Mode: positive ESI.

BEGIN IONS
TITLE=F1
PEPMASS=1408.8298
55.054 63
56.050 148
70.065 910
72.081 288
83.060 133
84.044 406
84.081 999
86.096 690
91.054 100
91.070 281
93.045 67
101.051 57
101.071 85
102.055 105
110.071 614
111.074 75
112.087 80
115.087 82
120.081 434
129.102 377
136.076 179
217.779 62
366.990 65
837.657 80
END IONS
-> Low-mass fragments fit 136.076 C8H10NO+, 112.087 C5H10N3+, 110.071 C5H8N3+, 102.055 C4H8NO2+, 101.071 C4H9N2O+, 93.045 C5H5N2+, 91.054 C7H7+, 86.096 C5H12N+, 84.081 C5H10N+, 84.044 C4H6NO+, 83.060 C4H7N2+, 72.081 C4H10N+, 70.065 C4H8N+, 56.050 C3H6N+, 55.054 C4H7+. Commonly read as 136.076 (tyrosine immonium), 110.071 (histidine immonium), 86.096 (leucine or isoleucine immonium), though other structures fit. RT 5.1 min.

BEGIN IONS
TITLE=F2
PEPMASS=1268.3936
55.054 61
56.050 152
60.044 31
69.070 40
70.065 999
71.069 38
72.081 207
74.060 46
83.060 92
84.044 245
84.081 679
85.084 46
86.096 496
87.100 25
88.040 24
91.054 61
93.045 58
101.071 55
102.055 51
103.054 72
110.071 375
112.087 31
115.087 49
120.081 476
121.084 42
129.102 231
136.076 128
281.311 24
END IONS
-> Low-mass fragments fit 136.076 C8H10NO+, 110.071 C5H8N3+, 103.054 C8H7+, 102.055 C4H8NO2+, 101.071 C4H9N2O+, 93.045 C5H5N2+, 91.054 C7H7+, 86.096 C5H12N+, 84.081 C5H10N+, 84.044 C4H6NO+, 83.060 C4H7N2+, 72.081 C4H10N+, 70.065 C4H8N+, 56.050 C3H6N+, 55.054 C4H7+. Commonly read as 110.071 (histidine immonium), 86.096 (leucine or isoleucine immonium), 84.081 (lysine or pipecolate immonium), though other structures fit. RT 5.1 min.

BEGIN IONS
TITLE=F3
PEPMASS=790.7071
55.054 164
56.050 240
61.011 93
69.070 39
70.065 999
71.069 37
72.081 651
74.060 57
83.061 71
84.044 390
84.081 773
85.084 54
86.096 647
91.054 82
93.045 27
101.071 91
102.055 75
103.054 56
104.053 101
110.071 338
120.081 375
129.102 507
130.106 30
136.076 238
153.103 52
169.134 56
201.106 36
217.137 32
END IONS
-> Low-mass fragments fit 169.134 C9H17N2O+, 153.103 C8H13N2O+, 136.076 C8H10NO+, 110.071 C5H8N3+, 103.054 C8H7+, 102.055 C4H8NO2+, 101.071 C4H9N2O+, 91.054 C7H7+, 86.096 C5H12N+, 84.081 C5H10N+, 84.044 C4H6NO+, 83.061 C4H7N2+, 74.060 C3H8NO+, 72.081 C4H10N+, 70.065 C4H8N+, 56.050 C3H6N+, 55.054 C4H7+. Commonly read as 136.076 (tyrosine immonium), 110.071 (histidine immonium), 86.096 (leucine or isoleucine immonium), though other structures fit. RT 5.1 min.

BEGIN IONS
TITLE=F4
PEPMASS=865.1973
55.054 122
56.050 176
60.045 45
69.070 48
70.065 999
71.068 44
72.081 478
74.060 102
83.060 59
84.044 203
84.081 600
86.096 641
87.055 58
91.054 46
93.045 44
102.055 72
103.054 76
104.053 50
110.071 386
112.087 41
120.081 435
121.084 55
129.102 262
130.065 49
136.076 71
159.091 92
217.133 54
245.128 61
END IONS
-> Low-mass fragments fit 159.091 C10H11N2+, 136.076 C8H10NO+, 110.071 C5H8N3+, 103.054 C8H7+, 102.055 C4H8NO2+, 87.055 C3H7N2O+, 86.096 C5H12N+, 84.081 C5H10N+, 84.044 C4H6NO+, 83.060 C4H7N2+, 74.060 C3H8NO+, 72.081 C4H10N+, 70.065 C4H8N+, 56.050 C3H6N+, 55.054 C4H7+. Commonly read as 110.071 (histidine immonium), 86.096 (leucine or isoleucine immonium), 84.081 (lysine or pipecolate immonium), though other structures fit. RT 5.0 min.

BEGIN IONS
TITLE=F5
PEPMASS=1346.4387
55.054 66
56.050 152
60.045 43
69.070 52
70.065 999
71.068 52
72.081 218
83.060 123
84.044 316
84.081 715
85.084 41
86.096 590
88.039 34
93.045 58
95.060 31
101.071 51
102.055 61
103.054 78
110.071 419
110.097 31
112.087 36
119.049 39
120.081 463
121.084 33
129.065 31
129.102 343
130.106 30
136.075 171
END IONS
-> Low-mass fragments fit 136.075 C8H10NO+, 110.071 C5H8N3+, 103.054 C8H7+, 102.055 C4H8NO2+, 101.071 C4H9N2O+, 93.045 C5H5N2+, 86.096 C5H12N+, 84.081 C5H10N+, 84.044 C4H6NO+, 83.060 C4H7N2+, 72.081 C4H10N+, 70.065 C4H8N+, 69.070 C5H9+, 56.050 C3H6N+, 55.054 C4H7+. Commonly read as 136.075 (tyrosine immonium), 110.071 (histidine immonium), 86.096 (leucine or isoleucine immonium), though other structures fit. RT 5.0 min.

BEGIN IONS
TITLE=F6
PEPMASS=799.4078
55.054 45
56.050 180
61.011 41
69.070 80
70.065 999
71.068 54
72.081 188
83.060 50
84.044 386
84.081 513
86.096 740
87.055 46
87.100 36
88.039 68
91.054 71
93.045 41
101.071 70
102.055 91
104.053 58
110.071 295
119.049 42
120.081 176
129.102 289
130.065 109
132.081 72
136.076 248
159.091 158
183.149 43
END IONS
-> Low-mass fragments fit 159.091 C10H11N2+, 136.076 C8H10NO+, 132.081 C9H10N+, 130.065 C9H8N+, 110.071 C5H8N3+, 102.055 C4H8NO2+, 101.071 C4H9N2O+, 91.054 C7H7+, 88.039 C3H6NO2+, 86.096 C5H12N+, 84.081 C5H10N+, 84.044 C4H6NO+, 83.060 C4H7N2+, 72.081 C4H10N+, 70.065 C4H8N+, 69.070 C5H9+, 56.050 C3H6N+. Commonly read as 159.091 (tryptophan immonium), 136.076 (tyrosine immonium), 110.071 (histidine immonium), though other structures fit. RT 5.0 min.

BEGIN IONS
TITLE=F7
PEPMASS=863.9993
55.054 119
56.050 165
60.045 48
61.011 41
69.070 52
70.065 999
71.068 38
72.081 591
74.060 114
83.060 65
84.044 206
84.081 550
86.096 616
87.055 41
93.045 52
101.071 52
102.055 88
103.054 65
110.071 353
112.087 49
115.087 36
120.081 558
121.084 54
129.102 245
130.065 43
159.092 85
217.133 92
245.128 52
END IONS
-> Low-mass fragments fit 159.092 C10H11N2+, 110.071 C5H8N3+, 103.054 C8H7+, 102.055 C4H8NO2+, 101.071 C4H9N2O+, 93.045 C5H5N2+, 86.096 C5H12N+, 84.081 C5H10N+, 84.044 C4H6NO+, 83.060 C4H7N2+, 74.060 C3H8NO+, 72.081 C4H10N+, 70.065 C4H8N+, 69.070 C5H9+, 56.050 C3H6N+, 55.054 C4H7+. Commonly read as 110.071 (histidine immonium), 86.096 (leucine or isoleucine immonium), 84.081 (lysine or pipecolate immonium), though other structures fit. RT 5.0 min.

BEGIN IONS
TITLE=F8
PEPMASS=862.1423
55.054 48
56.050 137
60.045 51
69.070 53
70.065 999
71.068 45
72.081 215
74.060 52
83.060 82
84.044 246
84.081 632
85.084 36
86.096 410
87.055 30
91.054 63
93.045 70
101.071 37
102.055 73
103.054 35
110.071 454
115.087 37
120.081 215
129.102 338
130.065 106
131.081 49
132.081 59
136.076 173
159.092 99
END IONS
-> Low-mass fragments fit 159.092 C10H11N2+, 136.076 C8H10NO+, 132.081 C9H10N+, 130.065 C9H8N+, 110.071 C5H8N3+, 102.055 C4H8NO2+, 93.045 C5H5N2+, 91.054 C7H7+, 86.096 C5H12N+, 84.081 C5H10N+, 84.044 C4H6NO+, 83.060 C4H7N2+, 74.060 C3H8NO+, 72.081 C4H10N+, 70.065 C4H8N+, 69.070 C5H9+, 60.045 C2H6NO+, 56.050 C3H6N+. Commonly read as 136.076 (tyrosine immonium), 110.071 (histidine immonium), 86.096 (leucine or isoleucine immonium), though other structures fit. RT 5.0 min.

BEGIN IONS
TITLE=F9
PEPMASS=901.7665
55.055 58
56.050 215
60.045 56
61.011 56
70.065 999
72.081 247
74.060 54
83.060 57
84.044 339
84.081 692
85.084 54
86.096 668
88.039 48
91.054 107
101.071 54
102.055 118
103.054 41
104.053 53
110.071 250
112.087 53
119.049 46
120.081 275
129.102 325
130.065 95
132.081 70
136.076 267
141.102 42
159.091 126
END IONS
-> Low-mass fragments fit 159.091 C10H11N2+, 136.076 C8H10NO+, 132.081 C9H10N+, 130.065 C9H8N+, 112.087 C5H10N3+, 110.071 C5H8N3+, 102.055 C4H8NO2+, 101.071 C4H9N2O+, 91.054 C7H7+, 86.096 C5H12N+, 84.081 C5H10N+, 84.044 C4H6NO+, 83.060 C4H7N2+, 74.060 C3H8NO+, 72.081 C4H10N+, 70.065 C4H8N+, 60.045 C2H6NO+, 56.050 C3H6N+, 55.055 C4H7+. Commonly read as 136.076 (tyrosine immonium), 110.071 (histidine immonium), 86.096 (leucine or isoleucine immonium), though other structures fit. RT 5.1 min.

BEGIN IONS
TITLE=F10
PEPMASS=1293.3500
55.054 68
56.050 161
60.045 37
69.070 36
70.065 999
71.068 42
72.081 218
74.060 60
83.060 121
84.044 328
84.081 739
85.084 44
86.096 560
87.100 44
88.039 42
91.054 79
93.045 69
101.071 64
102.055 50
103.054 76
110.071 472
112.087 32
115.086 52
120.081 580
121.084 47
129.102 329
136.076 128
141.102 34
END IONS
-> Low-mass fragments fit 136.076 C8H10NO+, 115.086 C5H11N2O+, 110.071 C5H8N3+, 103.054 C8H7+, 102.055 C4H8NO2+, 101.071 C4H9N2O+, 93.045 C5H5N2+, 91.054 C7H7+, 86.096 C5H12N+, 84.081 C5H10N+, 84.044 C4H6NO+, 83.060 C4H7N2+, 74.060 C3H8NO+, 72.081 C4H10N+, 70.065 C4H8N+, 56.050 C3H6N+, 55.054 C4H7+. Commonly read as 110.071 (histidine immonium), 86.096 (leucine or isoleucine immonium), 84.081 (lysine or pipecolate immonium), though other structures fit. RT 5.0 min.

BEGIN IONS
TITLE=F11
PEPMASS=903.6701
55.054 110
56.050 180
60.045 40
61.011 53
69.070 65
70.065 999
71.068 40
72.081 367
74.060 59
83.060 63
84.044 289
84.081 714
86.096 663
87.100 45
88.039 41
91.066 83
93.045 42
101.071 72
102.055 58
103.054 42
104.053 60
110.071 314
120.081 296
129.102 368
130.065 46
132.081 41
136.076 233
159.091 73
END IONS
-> Low-mass fragments fit 159.091 C10H11N2+, 136.076 C8H10NO+, 110.071 C5H8N3+, 102.055 C4H8NO2+, 101.071 C4H9N2O+, 86.096 C5H12N+, 84.081 C5H10N+, 84.044 C4H6NO+, 83.060 C4H7N2+, 74.060 C3H8NO+, 72.081 C4H10N+, 70.065 C4H8N+, 69.070 C5H9+, 56.050 C3H6N+, 55.054 C4H7+. Commonly read as 136.076 (tyrosine immonium), 110.071 (histidine immonium), 86.096 (leucine or isoleucine immonium), though other structures fit. RT 5.2 min.

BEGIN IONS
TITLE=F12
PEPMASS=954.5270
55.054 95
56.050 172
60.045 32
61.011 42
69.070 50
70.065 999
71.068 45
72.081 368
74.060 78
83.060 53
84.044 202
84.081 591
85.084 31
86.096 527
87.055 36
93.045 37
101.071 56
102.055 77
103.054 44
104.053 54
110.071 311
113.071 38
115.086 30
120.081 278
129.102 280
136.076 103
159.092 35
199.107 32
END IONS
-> Low-mass fragments fit 136.076 C8H10NO+, 110.071 C5H8N3+, 102.055 C4H8NO2+, 101.071 C4H9N2O+, 86.096 C5H12N+, 84.081 C5H10N+, 84.044 C4H6NO+, 83.060 C4H7N2+, 74.060 C3H8NO+, 72.081 C4H10N+, 70.065 C4H8N+, 69.070 C5H9+, 56.050 C3H6N+, 55.054 C4H7+. Commonly read as 110.071 (histidine immonium), 86.096 (leucine or isoleucine immonium), 84.081 (lysine or pipecolate immonium), though other structures fit. RT 5.1 min.

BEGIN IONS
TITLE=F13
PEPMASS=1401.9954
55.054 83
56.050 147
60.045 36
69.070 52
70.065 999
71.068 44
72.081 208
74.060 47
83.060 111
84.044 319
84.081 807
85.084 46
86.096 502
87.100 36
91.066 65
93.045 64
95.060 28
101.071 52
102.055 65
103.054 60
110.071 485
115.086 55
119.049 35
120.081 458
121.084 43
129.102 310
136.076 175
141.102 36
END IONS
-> Low-mass fragments fit 136.076 C8H10NO+, 115.086 C5H11N2O+, 110.071 C5H8N3+, 103.054 C8H7+, 102.055 C4H8NO2+, 101.071 C4H9N2O+, 93.045 C5H5N2+, 86.096 C5H12N+, 84.081 C5H10N+, 84.044 C4H6NO+, 83.060 C4H7N2+, 72.081 C4H10N+, 70.065 C4H8N+, 69.070 C5H9+, 56.050 C3H6N+, 55.054 C4H7+. Commonly read as 136.076 (tyrosine immonium), 110.071 (histidine immonium), 86.096 (leucine or isoleucine immonium), though other structures fit. RT 5.1 min.

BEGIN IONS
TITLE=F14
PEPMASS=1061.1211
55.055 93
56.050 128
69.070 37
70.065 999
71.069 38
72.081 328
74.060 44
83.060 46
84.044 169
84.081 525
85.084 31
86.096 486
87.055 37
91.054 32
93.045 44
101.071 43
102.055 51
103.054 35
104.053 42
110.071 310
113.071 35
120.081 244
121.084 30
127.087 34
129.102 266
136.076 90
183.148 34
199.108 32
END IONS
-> Low-mass fragments fit 136.076 C8H10NO+, 110.071 C5H8N3+, 102.055 C4H8NO2+, 86.096 C5H12N+, 84.081 C5H10N+, 84.044 C4H6NO+, 72.081 C4H10N+, 70.065 C4H8N+, 56.050 C3H6N+, 55.055 C4H7+. Commonly read as 110.071 (histidine immonium), 86.096 (leucine or isoleucine immonium), 84.081 (lysine or pipecolate immonium), though other structures fit. RT 5.1 min.

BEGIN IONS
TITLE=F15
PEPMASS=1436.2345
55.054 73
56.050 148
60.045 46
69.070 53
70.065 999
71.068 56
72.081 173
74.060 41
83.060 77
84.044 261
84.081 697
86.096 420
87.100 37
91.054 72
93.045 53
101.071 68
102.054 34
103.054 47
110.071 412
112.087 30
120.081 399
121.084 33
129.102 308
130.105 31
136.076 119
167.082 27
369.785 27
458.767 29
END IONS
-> Low-mass fragments fit 136.076 C8H10NO+, 110.071 C5H8N3+, 101.071 C4H9N2O+, 93.045 C5H5N2+, 91.054 C7H7+, 86.096 C5H12N+, 84.081 C5H10N+, 84.044 C4H6NO+, 83.060 C4H7N2+, 72.081 C4H10N+, 70.065 C4H8N+, 69.070 C5H9+, 56.050 C3H6N+, 55.054 C4H7+. Commonly read as 110.071 (histidine immonium), 86.096 (leucine or isoleucine immonium), 84.081 (lysine or pipecolate immonium), though other structures fit. RT 5.1 min.

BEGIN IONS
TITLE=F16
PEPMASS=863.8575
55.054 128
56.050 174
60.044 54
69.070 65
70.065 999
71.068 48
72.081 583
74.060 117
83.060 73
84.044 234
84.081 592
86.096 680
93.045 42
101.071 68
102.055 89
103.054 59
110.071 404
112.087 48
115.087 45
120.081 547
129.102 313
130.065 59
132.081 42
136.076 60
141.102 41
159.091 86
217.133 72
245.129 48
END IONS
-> Low-mass fragments fit 159.091 C10H11N2+, 136.076 C8H10NO+, 130.065 C9H8N+, 110.071 C5H8N3+, 103.054 C8H7+, 102.055 C4H8NO2+, 101.071 C4H9N2O+, 86.096 C5H12N+, 84.081 C5H10N+, 84.044 C4H6NO+, 83.060 C4H7N2+, 74.060 C3H8NO+, 72.081 C4H10N+, 70.065 C4H8N+, 69.070 C5H9+, 60.044 C2H6NO+, 56.050 C3H6N+, 55.054 C4H7+. Commonly read as 110.071 (histidine immonium), 86.096 (leucine or isoleucine immonium), 84.081 (lysine or pipecolate immonium), though other structures fit. RT 5.1 min.

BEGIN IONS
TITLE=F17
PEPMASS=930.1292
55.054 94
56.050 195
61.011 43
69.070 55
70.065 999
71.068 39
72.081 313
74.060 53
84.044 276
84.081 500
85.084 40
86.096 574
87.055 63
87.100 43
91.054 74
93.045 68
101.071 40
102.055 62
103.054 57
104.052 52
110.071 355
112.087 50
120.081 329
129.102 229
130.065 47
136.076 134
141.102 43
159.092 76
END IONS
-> Low-mass fragments fit 159.092 C10H11N2+, 136.076 C8H10NO+, 110.071 C5H8N3+, 103.054 C8H7+, 102.055 C4H8NO2+, 93.045 C5H5N2+, 91.054 C7H7+, 87.055 C3H7N2O+, 86.096 C5H12N+, 84.081 C5H10N+, 84.044 C4H6NO+, 74.060 C3H8NO+, 72.081 C4H10N+, 70.065 C4H8N+, 69.070 C5H9+, 56.050 C3H6N+, 55.054 C4H7+. Commonly read as 110.071 (histidine immonium), 86.096 (leucine or isoleucine immonium), 84.081 (lysine or pipecolate immonium), though other structures fit. RT 5.1 min.

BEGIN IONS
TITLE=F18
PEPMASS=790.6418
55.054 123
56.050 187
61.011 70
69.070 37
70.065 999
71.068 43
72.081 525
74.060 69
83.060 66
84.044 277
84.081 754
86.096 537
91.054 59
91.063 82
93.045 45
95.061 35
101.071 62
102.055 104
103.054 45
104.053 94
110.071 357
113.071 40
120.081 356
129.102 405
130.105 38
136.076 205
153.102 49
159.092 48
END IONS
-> Low-mass fragments fit 136.076 C8H10NO+, 110.071 C5H8N3+, 102.055 C4H8NO2+, 101.071 C4H9N2O+, 91.054 C7H7+, 86.096 C5H12N+, 84.081 C5H10N+, 84.044 C4H6NO+, 83.060 C4H7N2+, 74.060 C3H8NO+, 72.081 C4H10N+, 70.065 C4H8N+, 56.050 C3H6N+, 55.054 C4H7+. Commonly read as 136.076 (tyrosine immonium), 110.071 (histidine immonium), 86.096 (leucine or isoleucine immonium), though other structures fit. RT 5.2 min.

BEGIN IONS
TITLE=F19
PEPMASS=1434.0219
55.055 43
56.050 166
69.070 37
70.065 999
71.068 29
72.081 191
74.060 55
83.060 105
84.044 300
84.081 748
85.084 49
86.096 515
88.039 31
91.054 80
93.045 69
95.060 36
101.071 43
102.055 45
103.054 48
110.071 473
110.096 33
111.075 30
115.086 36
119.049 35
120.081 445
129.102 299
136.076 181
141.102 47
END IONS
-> Low-mass fragments fit 136.076 C8H10NO+, 110.071 C5H8N3+, 93.045 C5H5N2+, 91.054 C7H7+, 86.096 C5H12N+, 84.081 C5H10N+, 84.044 C4H6NO+, 83.060 C4H7N2+, 74.060 C3H8NO+, 72.081 C4H10N+, 70.065 C4H8N+, 56.050 C3H6N+. Commonly read as 136.076 (tyrosine immonium), 110.071 (histidine immonium), 86.096 (leucine or isoleucine immonium), though other structures fit. RT 5.1 min.

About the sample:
Organism or sample type: Mus musculus
Acquired on: Q Exactive
Material: liver
Extract: 70% methanol
Dataset: BAAT knockout mouse metabolome
